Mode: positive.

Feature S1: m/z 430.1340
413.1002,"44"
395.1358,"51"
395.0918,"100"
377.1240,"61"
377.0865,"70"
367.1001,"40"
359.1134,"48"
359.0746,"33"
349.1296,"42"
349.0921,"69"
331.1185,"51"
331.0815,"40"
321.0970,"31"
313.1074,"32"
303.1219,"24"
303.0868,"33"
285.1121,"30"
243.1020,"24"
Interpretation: C18H24NO11+; most likely C18H20O11 as [M+NH4]+. No structure assigned. Eluted at 133 s.
Annotated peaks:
  243.1020 C15H15O3+
  285.1121 C17H17O4+
  303.0868 C16H15O6+
  303.1219 C17H19O5+
  321.0970 C16H17O7+
  331.0815 C17H15O7+ (loss of CH9NO4)
  349.0921 C17H17O8+ (loss of CH7NO3)
  377.0865 C18H17O9+ (loss of 2 H2O + NH3)

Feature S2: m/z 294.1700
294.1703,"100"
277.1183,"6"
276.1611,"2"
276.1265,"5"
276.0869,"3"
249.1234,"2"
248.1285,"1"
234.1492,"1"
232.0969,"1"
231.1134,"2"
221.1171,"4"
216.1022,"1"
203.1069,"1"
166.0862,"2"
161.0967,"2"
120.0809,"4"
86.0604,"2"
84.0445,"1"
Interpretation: Tentative composition C16H24NO4+. Eluted at 137 s.
Annotated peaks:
  84.0445 C4H6NO+
  86.0604 C4H8NO+
  120.0809 C8H10N+
  161.0967 C11H13O+
  166.0862 C9H12NO2+
  203.1069 C13H15O2+ (loss of C3H9NO2)
  216.1022 C13H14NO2+ (loss of C3H10O2)
  221.1171 C13H17O3+ (loss of C3H7NO)
  232.0969 C13H14NO3+ (loss of C3H10O)
  234.1492 C14H20NO2+ (loss of C2H4O2)
  248.1285 C14H18NO3+ (loss of C2H6O)
  294.1703 C16H24NO4+ (precursor)

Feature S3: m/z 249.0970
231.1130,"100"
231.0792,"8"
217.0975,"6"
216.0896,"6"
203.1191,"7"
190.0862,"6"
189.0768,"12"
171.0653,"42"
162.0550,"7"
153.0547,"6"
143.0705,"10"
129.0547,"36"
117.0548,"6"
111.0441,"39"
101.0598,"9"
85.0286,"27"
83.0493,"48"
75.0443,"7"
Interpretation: C10H17O7+; most likely C10H16O7 as [M+H]+. No structure assigned. Eluted at 154 s.
Annotated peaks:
  75.0443 C3H7O2+
  83.0493 C5H7O+
  85.0286 C4H5O2+
  101.0598 C5H9O2+
  111.0441 C6H7O2+
  117.0548 C5H9O3+
  129.0547 C6H9O3+
  143.0705 C7H11O3+
  153.0547 C8H9O3+ (loss of C2H8O4)
  171.0653 C8H11O4+ (loss of C2H6O3)
  189.0768 C8H13O5+ (loss of C2H4O2)

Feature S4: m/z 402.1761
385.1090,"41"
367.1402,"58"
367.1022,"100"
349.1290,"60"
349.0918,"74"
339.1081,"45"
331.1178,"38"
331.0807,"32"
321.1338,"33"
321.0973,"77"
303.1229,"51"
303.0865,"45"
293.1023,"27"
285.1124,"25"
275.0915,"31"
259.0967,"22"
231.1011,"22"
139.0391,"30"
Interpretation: C18H28NO9+; most likely C18H24O9 as [M+NH4]+. No structure assigned. Eluted at 154 s.
Annotated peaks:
  139.0391 C7H7O3+
  259.0967 C15H15O4+
  275.0915 C15H15O5+
  285.1124 C17H17O4+
  293.1023 C15H17O6+
  303.0865 C16H15O6+ (loss of C2H13NO3)
  303.1229 C17H19O5+ (loss of CH9NO4)
  321.0973 C16H17O7+ (loss of C2H11NO2)
  321.1338 C17H21O6+ (loss of CH7NO3)
  331.1178 C18H19O6+ (loss of H9NO3)
  339.1081 C16H19O8+ (loss of C2H9NO)
  349.1290 C18H21O7+ (loss of 2 H2O + NH3)

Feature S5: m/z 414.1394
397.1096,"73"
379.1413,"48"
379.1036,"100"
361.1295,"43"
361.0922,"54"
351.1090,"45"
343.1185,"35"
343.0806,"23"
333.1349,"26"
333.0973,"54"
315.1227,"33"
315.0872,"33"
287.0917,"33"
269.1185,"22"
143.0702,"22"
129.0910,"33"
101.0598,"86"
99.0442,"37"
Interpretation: C18H24NO10+; most likely C18H20O10 as [M+NH4]+. No structure assigned. Eluted at 146 s.
Annotated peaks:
  99.0442 C5H7O2+
  101.0598 C5H9O2+
  129.0910 C7H13O2+
  143.0702 C7H11O3+
  287.0917 C16H15O5+
  315.0872 C17H15O6+ (loss of CH9NO4)
  333.0973 C17H17O7+ (loss of CH7NO3)
  343.0806 C18H15O7+ (loss of H9NO3)
  361.0922 C18H17O8+ (loss of 2 H2O + NH3)
  379.1036 C18H19O9+ (loss of H2O + NH3)

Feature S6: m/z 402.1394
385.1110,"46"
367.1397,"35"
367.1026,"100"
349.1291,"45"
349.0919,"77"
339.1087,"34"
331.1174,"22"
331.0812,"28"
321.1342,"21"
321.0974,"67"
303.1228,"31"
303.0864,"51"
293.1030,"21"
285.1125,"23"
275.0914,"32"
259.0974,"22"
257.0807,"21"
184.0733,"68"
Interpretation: Losses from the precursor: H2O + NH3 to 367.1026. Formula candidates: C17H24NO10+ (score 0.77, explains 67%). Assuming C17H24NO10+: fragments: 367.1026 C17H19O9+, 349.0919 C17H17O8+, 331.0812 C17H15O7+, 321.0974 C16H17O7+, 303.0864 C16H15O6+, 293.1030 C15H17O6+, 275.0914 C15H15O5+, 259.0974 C15H15O4+, 257.0807 C15H13O4+. Eluted at 131 s.

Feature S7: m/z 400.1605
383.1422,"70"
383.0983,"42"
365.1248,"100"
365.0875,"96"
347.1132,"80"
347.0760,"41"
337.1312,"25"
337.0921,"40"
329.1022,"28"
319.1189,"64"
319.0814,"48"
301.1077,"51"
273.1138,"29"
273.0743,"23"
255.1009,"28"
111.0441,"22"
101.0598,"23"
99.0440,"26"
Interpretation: C18H26NO9+; most likely C18H22O9 as [M+NH4]+. No structure assigned. Eluted at 135 s.
Annotated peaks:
  99.0440 C5H7O2+
  101.0598 C5H9O2+
  111.0441 C6H7O2+
  255.1009 C16H15O3+
  301.1077 C17H17O5+ (loss of CH9NO4)
  319.0814 C16H15O7+ (loss of C2H11NO2)
  329.1022 C18H17O6+ (loss of H9NO3)
  337.0921 C16H17O8+ (loss of C2H9NO)
  347.1132 C18H19O7+ (loss of 2 H2O + NH3)

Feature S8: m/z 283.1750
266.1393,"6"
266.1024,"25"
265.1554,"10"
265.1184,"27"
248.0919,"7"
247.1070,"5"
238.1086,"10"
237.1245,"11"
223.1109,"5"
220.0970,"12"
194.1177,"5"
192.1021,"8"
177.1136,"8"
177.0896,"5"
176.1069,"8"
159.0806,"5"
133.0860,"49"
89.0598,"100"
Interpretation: Low-mass fragments fit 133.0860 C6H13O3+, 89.0598 C4H9O2+. Possible markers: 133.0860 (polyethylene glycol unit), 89.0598 (polyethylene glycol unit). Formula candidates: C12H27O7+ (score 0.09, explains 28%). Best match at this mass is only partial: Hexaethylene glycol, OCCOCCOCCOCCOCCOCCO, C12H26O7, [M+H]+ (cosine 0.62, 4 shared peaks). Eluted at 150 s.

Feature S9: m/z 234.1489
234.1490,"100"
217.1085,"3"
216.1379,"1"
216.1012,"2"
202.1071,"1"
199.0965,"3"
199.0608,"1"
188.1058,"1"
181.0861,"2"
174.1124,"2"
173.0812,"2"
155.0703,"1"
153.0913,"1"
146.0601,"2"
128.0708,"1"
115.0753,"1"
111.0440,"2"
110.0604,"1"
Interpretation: Tentative composition C14H20NO2+. Eluted at 147 s.
Annotated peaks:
  110.0604 C6H8NO+
  111.0440 C6H7O2+
  115.0753 C6H11O2+
  128.0708 C6H10NO2+
  146.0601 C9H8NO+ (loss of C5H12O)
  153.0913 C9H13O2+ (loss of C5H7N)
  216.1379 C14H18NO+ (loss of H2O)
  234.1490 C14H20NO2+ (precursor)

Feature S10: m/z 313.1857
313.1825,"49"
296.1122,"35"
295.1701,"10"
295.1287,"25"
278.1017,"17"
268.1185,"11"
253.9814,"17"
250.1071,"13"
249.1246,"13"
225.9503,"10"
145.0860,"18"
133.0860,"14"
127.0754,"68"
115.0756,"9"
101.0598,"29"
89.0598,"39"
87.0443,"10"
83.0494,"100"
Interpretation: C13H29O8+; most likely C13H28O8 as [M+H]+. No structure assigned. Eluted at 153 s.
Annotated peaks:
  83.0494 C5H7O+
  87.0443 C4H7O2+
  89.0598 C4H9O2+
  101.0598 C5H9O2+
  115.0756 C6H11O2+
  127.0754 C7H11O2+
  133.0860 C6H13O3+
  145.0860 C7H13O3+
  313.1825 C13H29O8+ (precursor)

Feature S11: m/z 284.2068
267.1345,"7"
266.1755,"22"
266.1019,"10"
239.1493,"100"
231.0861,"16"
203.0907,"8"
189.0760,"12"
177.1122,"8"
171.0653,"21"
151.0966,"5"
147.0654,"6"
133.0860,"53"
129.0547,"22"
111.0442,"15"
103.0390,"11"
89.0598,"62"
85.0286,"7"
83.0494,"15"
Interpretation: C12H30NO6+; most likely C12H26O6 as [M+NH4]+. No structure assigned. Class: Organooxygen compounds. Eluted at 141 s.
Annotated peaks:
  83.0494 C5H7O+
  85.0286 C4H5O2+
  89.0598 C4H9O2+
  103.0390 C4H7O3+
  111.0442 C6H7O2+
  129.0547 C6H9O3+
  133.0860 C6H13O3+
  147.0654 C6H11O4+
  151.0966 C6H15O4+
  239.1493 C10H23O6+ (loss of C2H7N)
Ranked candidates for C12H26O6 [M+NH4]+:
  3,6,9,12,15-Pentaoxaheptadecan-1-ol, CCOCCOCCOCCOCCOCCO, p=0.41
  none of these, p=0.59

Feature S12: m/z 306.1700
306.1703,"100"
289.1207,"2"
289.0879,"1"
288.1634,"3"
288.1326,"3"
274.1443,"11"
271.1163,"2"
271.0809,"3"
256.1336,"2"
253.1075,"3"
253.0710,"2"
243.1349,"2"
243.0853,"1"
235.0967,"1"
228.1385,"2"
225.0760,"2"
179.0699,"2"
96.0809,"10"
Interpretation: [M+H]+ of C17H23NO4; a weak lead is COC1CC=C2CCN3CCCC4(O)COC(=O)C=C4C23C1 or something close to it. Eluted at 130 s.
Annotated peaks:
  96.0809 C6H10N+
  179.0699 C10H11O3+
  228.1385 C15H18NO+ (loss of C2H6O3)
  235.0967 C13H15O4+ (loss of C4H9N)
  256.1336 C16H18NO2+ (loss of CH6O2)
  274.1443 C16H20NO3+ (loss of CH4O)
  306.1703 C17H24NO4+ (precursor)
Ranked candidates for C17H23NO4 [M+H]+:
  COC1CC=C2CCN3CCCC4(O)COC(=O)C=C4C23C1, p=0.19
  none of these, p=0.81

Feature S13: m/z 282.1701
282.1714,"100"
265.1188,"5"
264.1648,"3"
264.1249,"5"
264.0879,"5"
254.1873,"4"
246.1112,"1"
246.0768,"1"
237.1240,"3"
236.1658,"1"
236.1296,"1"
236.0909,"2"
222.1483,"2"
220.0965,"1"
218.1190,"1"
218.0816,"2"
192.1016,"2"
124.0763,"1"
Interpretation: C15H24NO4+; most likely C15H23NO4 as [M+H]+. No structure assigned. Eluted at 135 s.

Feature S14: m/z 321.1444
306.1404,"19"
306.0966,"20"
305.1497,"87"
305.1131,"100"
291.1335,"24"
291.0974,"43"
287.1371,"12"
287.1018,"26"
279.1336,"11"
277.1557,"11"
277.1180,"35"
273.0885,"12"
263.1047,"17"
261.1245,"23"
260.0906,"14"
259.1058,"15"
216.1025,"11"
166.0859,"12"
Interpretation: The ion is C16H21N2O5+. A better scan would help confirm this. Eluted at 149 s.
Annotated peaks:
  166.0859 C9H12NO2+
  216.1025 C13H14NO2+
  261.1245 C14H17N2O3+ (loss of C2H4O2)
  277.1180 C14H17N2O4+ (loss of C2H4O)
  277.1557 C15H21N2O3+ (loss of CO2)
  279.1336 C14H19N2O4+ (loss of C2H2O)
  291.0974 C14H15N2O5+ (loss of C2H6)
  291.1335 C15H19N2O4+ (loss of CH2O)
  305.1131 C15H17N2O5+ (loss of CH4)

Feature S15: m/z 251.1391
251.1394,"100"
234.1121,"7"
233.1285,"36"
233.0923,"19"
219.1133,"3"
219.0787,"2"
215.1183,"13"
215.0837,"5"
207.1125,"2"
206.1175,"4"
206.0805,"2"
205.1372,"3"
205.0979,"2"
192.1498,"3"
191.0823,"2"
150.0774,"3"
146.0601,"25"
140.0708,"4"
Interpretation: C13H19N2O3+; most likely C13H18N2O3 as [M+H]+. No structure assigned. Eluted at 153 s.
Annotated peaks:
  140.0708 C7H10NO2+
  146.0601 C9H8NO+
  191.0823 C10H11N2O2+ (loss of C3H8O)
  205.0979 C11H13N2O2+ (loss of C2H6O)
  206.0805 C11H12NO3+ (loss of C2H7N)
  206.1175 C12H16NO2+ (loss of CH3NO)
  207.1125 C11H15N2O2+ (loss of C2H4O)
  215.1183 C13H15N2O+ (loss of 2 H2O)
  219.1133 C12H15N2O2+ (loss of CH4O)
  233.1285 C13H17N2O2+ (loss of H2O)
  234.1121 C13H16NO3+ (loss of NH3)
  251.1394 C13H19N2O3+ (precursor)

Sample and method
Source given for the study: Ocean Environmental Samples
MS platform: Q Exactive
Method: Q Exactive LC-MS
Project: 220420 PlumesBlooms EnvMetabOrbi
